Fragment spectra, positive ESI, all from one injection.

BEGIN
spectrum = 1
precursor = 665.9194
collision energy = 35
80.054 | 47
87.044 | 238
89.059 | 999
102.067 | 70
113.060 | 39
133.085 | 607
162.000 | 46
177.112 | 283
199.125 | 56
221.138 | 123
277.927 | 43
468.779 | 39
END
Unassigned. The spectrum may be mixed. RT = 6.3 min

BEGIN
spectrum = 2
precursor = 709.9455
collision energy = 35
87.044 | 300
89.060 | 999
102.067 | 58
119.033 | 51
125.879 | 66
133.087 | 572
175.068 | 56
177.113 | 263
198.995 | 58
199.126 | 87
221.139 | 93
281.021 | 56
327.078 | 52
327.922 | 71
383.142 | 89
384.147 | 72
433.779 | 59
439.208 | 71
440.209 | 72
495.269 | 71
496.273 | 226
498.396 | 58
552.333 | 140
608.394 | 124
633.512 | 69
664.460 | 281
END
Not annotated. The spectrum may be mixed. RT = 6.4 min

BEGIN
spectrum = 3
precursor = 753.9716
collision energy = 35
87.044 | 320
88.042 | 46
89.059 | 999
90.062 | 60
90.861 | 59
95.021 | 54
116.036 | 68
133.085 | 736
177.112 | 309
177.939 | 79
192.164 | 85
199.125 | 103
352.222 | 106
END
Unknown. The spectrum may be mixed. RT = 6.4 min

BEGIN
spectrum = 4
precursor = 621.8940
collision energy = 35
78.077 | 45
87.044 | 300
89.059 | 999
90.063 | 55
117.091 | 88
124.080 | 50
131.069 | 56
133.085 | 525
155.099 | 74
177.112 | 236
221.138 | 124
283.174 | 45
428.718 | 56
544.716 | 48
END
Unknown. The spectrum may be mixed. RT = 6.3 min

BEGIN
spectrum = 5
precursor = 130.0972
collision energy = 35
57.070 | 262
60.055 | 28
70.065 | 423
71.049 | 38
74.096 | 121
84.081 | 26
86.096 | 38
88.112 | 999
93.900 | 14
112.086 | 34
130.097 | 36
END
Main product ions: 74.096 C4H12N+, 70.065 C4H8N+, 57.070 C4H9+. C5H12N3O+; most likely C5H11N3O as [M+H]+. No structure assigned. The spectrum may be mixed. RT = 6.4 min

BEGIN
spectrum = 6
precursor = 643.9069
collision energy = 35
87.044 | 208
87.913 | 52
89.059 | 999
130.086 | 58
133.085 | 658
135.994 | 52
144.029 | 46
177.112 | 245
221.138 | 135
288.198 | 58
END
No annotation. The spectrum may be mixed. RT = 6.4 min

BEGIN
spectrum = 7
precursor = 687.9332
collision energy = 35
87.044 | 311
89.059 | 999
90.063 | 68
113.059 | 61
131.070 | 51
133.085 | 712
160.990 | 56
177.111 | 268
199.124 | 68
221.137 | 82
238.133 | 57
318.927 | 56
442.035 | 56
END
Not annotated. The spectrum may be mixed. RT = 6.4 min

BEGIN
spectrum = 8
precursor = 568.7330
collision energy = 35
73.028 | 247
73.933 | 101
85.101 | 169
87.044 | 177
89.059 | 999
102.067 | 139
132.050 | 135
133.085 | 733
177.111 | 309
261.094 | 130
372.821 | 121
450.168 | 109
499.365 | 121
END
No confident match or formula. The spectrum may be mixed. RT = 6.3 min

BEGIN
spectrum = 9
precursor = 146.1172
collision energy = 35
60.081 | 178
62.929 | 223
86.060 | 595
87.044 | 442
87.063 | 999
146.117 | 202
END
Neutral losses: C3H9N to 87.044. Ion formula C7H16NO2+; adduct and structure open. RT = 6.3 min

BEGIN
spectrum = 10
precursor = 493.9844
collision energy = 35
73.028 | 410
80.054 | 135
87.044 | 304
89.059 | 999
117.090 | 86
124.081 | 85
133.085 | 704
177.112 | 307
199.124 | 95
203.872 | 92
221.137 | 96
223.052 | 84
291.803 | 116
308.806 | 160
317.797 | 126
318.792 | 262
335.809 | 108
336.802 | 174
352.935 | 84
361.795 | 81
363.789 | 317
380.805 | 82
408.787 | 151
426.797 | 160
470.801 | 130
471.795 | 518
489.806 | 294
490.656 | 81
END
Likely multiply charged ion. Another ion of the same compound would help confirm this. (p = 0.90) The spectrum may be mixed. RT = 6.4 min

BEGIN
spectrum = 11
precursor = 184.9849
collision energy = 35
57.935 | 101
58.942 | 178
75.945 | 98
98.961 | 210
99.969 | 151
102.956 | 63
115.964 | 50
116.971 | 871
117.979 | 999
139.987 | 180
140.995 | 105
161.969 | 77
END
Likely inorganic or metal-containing ion. (p = 0.80). RT = 6.3 min

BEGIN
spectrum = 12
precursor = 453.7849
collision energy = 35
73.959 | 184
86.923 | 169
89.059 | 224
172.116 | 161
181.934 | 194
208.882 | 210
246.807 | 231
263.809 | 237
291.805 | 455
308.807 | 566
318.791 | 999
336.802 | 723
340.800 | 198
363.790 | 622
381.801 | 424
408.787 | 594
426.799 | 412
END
Likely inorganic or metal-containing ion. (p = 0.80). RT = 6.4 min

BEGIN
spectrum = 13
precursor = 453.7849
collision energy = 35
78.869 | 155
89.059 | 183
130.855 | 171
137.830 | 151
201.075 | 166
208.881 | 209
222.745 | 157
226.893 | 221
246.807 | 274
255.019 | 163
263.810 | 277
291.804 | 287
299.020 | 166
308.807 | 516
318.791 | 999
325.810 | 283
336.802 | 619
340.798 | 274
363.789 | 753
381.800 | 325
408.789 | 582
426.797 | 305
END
Likely inorganic or metal-containing ion. (p = 0.80). RT = 6.3 min

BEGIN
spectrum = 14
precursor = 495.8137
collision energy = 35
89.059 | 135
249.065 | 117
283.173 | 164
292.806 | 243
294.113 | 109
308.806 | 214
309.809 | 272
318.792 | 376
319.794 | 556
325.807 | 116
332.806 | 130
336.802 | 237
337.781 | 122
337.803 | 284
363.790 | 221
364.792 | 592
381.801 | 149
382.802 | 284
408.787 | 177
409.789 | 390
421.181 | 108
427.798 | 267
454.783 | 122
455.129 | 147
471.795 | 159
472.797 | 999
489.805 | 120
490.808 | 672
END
Likely inorganic or metal-containing ion. (p = 0.80). RT = 6.3 min

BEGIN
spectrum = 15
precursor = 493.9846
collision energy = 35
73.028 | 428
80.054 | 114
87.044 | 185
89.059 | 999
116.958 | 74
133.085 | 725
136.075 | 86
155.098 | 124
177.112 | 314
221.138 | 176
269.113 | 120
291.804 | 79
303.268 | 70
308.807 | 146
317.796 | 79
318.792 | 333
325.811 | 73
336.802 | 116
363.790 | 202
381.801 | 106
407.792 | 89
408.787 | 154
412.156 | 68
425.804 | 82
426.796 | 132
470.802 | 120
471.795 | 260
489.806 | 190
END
No annotation. The spectrum may be mixed. RT = 6.3 min

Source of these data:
Species: Homo sapiens
Mass spectrometer: Obitrap ID-X Tribrid
Run details: method: HILIC, positive ESI, metabolomics; time: 219 days post-mortem; clinical group: deceased body donor; decomposition stage: Skeletonised; material: tibial bone
Study: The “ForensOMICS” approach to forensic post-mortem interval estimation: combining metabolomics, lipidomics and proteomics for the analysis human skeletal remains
